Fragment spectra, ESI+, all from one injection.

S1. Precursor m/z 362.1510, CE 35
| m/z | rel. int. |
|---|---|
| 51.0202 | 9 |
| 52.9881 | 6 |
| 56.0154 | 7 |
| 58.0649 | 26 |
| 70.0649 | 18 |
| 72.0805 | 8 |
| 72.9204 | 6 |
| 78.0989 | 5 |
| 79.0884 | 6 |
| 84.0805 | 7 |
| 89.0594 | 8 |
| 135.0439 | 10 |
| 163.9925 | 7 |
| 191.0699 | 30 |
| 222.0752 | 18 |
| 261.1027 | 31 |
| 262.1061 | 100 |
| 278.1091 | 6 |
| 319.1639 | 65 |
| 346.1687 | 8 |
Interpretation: Tentatively Levofloxacin, CC1COc2c(N3CCN(C)CC3)c(F)cc3c(=O)c(C(=O)O)cn1c23 (C18H20FN3O4, [M+H]+). Eluted at 2.0 min.
Ranked candidates for C18H20FN3O4 [M+H]+: Levofloxacin, CC1COc2c(N3CCN(C)CC3)c(F)cc3c(=O)c(C(=O)O)cn1c23, p=0.55; CC1COc2c(N3CCN(C)CC3)c(F)cn3c(=O)c(C(=O)O)cc1c23, p=0.03; something else, p=0.42

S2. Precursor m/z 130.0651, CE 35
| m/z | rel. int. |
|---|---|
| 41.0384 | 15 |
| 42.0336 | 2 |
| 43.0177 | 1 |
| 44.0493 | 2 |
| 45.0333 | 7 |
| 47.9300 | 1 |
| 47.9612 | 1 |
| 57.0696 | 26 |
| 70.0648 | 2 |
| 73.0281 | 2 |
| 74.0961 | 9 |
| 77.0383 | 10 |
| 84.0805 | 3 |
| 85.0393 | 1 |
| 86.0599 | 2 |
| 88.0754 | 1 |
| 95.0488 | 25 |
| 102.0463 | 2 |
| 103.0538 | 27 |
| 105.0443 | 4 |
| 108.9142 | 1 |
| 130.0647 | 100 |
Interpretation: Neutral losses: HCN to 103.0538. Ion formula C9H8N+; adduct and structure open. Eluted at 2.0 min.

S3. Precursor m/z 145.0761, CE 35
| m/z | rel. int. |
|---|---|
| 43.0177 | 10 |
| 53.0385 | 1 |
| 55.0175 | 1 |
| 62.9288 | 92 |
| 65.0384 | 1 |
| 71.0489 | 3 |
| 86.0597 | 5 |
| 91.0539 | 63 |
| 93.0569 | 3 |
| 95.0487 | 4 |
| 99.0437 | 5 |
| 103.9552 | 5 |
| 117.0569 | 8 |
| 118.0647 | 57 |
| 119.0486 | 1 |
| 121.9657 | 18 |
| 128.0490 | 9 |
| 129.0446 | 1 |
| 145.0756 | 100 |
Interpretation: Neutral losses: HCN to 118.0647. Ion C9H9N2+, likely [M+H]+ of C9H8N2; structure open. Eluted at 2.0 min.

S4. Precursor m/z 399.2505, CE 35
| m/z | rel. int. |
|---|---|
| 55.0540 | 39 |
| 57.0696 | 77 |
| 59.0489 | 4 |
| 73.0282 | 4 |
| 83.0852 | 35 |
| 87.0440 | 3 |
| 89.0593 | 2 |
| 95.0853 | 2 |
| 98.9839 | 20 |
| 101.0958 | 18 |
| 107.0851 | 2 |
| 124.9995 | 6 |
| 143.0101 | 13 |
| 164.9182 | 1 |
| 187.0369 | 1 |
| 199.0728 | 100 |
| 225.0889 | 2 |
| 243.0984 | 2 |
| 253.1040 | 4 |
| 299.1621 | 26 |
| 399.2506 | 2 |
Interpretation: Tentatively Tri(butoxyethyl)phosphate, CCCCOCCOP(=O)(OCCOCCCC)OCCOCCCC (C18H39O7P, [M+H]+). Likely class: Organic phosphoric acids and derivatives. Eluted at 2.0 min.
Ranked candidates for C18H39O7P [M+H]+: Tri(butoxyethyl)phosphate, CCCCOCCOP(=O)(OCCOCCCC)OCCOCCCC, p=0.55; something else, p=0.45

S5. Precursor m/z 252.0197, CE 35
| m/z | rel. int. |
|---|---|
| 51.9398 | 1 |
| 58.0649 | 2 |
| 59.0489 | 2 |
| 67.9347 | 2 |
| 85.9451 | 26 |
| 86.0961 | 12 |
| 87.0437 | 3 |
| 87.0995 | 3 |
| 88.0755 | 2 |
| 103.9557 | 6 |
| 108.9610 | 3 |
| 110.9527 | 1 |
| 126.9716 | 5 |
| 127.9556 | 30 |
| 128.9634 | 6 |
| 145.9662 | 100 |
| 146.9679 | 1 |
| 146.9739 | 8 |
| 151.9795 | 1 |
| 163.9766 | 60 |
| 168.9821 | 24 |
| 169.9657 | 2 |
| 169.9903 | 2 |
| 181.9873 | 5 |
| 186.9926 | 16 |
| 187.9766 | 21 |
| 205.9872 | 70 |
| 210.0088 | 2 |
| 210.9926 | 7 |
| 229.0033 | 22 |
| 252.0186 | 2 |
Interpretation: Reads as inorganic or metal-containing ion. Eluted at 2.1 min.

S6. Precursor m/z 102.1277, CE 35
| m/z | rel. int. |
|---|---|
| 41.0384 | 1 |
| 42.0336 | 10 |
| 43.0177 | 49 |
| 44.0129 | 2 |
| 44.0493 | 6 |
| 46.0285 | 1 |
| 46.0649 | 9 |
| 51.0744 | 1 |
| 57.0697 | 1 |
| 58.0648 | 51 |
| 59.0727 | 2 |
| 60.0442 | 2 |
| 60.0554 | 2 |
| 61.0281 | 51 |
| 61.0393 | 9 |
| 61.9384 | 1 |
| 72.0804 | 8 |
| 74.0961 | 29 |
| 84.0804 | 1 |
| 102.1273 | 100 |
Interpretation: Neutral losses: C2H4 to 74.0961, C4H8 to 46.0649. Ion formula C6H16N+; adduct and structure open. Eluted at 2.1 min.

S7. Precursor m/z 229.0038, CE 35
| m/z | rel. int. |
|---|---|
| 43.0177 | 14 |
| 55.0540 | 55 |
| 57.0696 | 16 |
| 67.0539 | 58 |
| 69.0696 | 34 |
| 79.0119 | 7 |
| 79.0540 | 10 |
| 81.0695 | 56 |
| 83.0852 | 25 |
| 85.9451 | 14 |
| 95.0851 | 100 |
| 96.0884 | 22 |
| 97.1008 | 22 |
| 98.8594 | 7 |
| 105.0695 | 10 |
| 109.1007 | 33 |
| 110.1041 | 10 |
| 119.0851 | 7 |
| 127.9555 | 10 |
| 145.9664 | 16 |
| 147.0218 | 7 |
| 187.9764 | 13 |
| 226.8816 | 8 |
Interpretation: Not annotated. Eluted at 2.1 min.

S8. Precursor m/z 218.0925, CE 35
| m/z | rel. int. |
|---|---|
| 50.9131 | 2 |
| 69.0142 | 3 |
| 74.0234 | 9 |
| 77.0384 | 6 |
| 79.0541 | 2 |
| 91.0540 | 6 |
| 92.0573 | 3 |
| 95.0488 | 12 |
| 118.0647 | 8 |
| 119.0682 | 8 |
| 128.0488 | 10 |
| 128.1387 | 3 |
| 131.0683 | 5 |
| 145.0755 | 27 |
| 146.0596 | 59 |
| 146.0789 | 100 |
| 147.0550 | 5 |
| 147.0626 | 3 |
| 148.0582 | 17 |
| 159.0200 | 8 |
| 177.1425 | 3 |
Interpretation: Ion formula C11H12N3O2+; adduct and structure open. A better scan would help confirm this. Some main peaks are unassigned, so the spectrum may be mixed. Eluted at 2.1 min.

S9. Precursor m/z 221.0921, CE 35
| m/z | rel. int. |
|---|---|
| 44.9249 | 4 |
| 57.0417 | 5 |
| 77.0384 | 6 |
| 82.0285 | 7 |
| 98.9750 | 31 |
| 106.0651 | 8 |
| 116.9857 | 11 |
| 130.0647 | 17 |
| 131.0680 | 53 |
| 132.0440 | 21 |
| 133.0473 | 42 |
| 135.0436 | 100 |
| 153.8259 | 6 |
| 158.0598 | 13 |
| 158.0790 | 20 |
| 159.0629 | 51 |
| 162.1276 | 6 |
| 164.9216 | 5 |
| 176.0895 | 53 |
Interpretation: Ion formula C11H13N2O3+; adduct and structure open. A better scan would help confirm this. Some main peaks are unassigned, so the spectrum may be mixed. Eluted at 2.1 min.

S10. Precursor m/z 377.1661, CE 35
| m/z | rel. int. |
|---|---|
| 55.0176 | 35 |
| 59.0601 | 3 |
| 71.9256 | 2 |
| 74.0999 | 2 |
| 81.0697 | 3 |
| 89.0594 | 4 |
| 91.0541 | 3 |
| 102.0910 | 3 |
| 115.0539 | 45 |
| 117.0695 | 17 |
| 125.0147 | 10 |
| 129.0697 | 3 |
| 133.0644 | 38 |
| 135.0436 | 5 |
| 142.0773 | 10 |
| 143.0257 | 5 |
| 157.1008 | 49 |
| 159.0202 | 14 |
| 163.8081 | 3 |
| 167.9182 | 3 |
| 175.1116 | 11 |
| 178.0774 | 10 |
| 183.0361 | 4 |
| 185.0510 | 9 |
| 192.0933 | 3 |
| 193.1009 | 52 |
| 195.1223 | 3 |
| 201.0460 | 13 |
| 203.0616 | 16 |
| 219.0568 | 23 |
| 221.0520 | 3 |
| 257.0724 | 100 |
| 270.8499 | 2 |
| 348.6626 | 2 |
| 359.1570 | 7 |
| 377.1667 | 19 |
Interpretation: Tentative composition C24H26O2P+. Eluted at 2.1 min.

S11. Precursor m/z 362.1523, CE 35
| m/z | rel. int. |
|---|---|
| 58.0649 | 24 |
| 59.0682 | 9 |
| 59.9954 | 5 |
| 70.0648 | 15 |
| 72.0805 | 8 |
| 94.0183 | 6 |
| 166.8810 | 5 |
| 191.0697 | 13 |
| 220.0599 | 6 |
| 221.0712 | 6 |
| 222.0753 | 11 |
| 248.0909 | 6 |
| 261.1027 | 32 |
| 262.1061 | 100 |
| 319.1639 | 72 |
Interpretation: Tentatively Levofloxacin, CC1COc2c(N3CCN(C)CC3)c(F)cc3c(=O)c(C(=O)O)cn1c23 (C18H20FN3O4, [M+H]+). Eluted at 2.1 min.
Ranked candidates for C18H20FN3O4 [M+H]+: Levofloxacin, CC1COc2c(N3CCN(C)CC3)c(F)cc3c(=O)c(C(=O)O)cn1c23, p=0.56; CC1COc2c(N3CCN(C)CC3)c(F)cn3c(=O)c(C(=O)O)cc1c23, p=0.03; something else, p=0.41

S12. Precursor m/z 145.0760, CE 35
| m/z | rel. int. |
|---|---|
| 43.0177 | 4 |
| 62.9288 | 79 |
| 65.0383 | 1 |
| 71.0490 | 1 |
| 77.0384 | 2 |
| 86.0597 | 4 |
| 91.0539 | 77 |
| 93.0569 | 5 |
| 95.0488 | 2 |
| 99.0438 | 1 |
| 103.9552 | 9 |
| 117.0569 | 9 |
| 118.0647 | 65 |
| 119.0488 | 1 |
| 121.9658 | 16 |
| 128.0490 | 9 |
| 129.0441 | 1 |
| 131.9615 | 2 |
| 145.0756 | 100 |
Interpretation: Neutral losses: NH3 to 128.0490, HCN to 118.0647. Ion C9H9N2+, likely [M+H]+ of C9H8N2; structure open. Eluted at 2.1 min.
Ranked candidates for C9H8N2 [M+H]+: 3-Aminoquinoline, Nc1cnc2ccccc2c1, p=0.25; 5-aminoisoquinoline, Nc1cccc2cnccc12, p=0.06; something else, p=0.69

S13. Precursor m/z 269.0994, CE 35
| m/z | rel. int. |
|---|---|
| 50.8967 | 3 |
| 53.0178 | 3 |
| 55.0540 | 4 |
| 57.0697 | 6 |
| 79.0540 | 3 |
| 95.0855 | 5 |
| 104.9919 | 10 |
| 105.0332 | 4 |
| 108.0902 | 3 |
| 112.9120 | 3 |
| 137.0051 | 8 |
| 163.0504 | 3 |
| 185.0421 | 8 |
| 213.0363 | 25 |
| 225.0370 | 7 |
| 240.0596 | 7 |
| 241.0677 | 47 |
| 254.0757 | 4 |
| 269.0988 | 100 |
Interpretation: Neutral losses: C2H4 to 241.0677, C4H8 to 213.0363. [M+H]+ of C17H16OS; probably 2,4-Diethyl-thioxanthen-9-one, CCc1cc(CC)c2sc3ccccc3c(=O)c2c1 or a near isomer. Eluted at 2.1 min.
Ranked candidates for C17H16OS [M+H]+: 2,4-Diethyl-thioxanthen-9-one, CCc1cc(CC)c2sc3ccccc3c(=O)c2c1, p=0.44; something else, p=0.56

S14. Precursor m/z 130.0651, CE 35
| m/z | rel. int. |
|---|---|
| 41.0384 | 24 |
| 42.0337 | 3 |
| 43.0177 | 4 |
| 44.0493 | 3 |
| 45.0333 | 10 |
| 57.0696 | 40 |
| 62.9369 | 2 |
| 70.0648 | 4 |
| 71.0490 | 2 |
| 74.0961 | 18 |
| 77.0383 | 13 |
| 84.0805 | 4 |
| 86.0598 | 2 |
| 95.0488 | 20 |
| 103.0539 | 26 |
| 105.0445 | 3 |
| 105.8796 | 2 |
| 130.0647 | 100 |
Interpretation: Neutral losses: HCN to 103.0539. Ion formula C9H8N+; adduct and structure open. Eluted at 2.1 min.

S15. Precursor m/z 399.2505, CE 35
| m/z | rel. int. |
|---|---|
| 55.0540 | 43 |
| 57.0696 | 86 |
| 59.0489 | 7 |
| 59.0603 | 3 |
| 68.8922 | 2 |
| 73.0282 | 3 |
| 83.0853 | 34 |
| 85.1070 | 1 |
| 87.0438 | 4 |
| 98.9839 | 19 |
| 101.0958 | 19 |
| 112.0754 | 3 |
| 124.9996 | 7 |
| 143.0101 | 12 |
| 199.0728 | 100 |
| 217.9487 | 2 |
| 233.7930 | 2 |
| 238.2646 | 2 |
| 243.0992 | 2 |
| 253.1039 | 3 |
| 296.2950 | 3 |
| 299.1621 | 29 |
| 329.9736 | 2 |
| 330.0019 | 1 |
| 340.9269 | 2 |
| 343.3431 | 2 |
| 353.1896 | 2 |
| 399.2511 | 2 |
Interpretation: Tentatively Tri(butoxyethyl)phosphate, CCCCOCCOP(=O)(OCCOCCCC)OCCOCCCC (C18H39O7P, [M+H]+). Likely class: Organic phosphoric acids and derivatives. Eluted at 2.1 min.
Ranked candidates for C18H39O7P [M+H]+: Tri(butoxyethyl)phosphate, CCCCOCCOP(=O)(OCCOCCCC)OCCOCCCC, p=0.54; something else, p=0.46

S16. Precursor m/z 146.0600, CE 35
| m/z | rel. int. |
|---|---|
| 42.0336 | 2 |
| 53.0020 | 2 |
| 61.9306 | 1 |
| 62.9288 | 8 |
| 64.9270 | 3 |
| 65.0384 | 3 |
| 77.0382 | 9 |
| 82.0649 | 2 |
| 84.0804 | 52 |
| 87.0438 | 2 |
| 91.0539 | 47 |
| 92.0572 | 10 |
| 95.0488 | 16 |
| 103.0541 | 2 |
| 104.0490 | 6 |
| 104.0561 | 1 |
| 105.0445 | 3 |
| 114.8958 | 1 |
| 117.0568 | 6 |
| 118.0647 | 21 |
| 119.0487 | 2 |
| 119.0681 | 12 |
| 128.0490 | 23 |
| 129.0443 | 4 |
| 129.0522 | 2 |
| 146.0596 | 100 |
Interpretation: Neutral losses: H2O to 128.0490, CO to 118.0647, C2H2O to 104.0490. Ion formula C9H8NO+; adduct and structure open. Eluted at 2.1 min.

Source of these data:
Organism: Homo sapiens
Instrument: Thermo Orbitrap Fusion Lumos Tribrid
Study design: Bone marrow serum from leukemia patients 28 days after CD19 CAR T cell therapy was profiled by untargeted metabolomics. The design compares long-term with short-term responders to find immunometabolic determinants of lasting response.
Sample: material: bone marrow serum; time: day 28 after CAR T infusion; method: HILIC positive; treatment: CD19 CAR T cell therapy; clinical group: leukemia, long-term responder to CD19 CAR T therapy
Title: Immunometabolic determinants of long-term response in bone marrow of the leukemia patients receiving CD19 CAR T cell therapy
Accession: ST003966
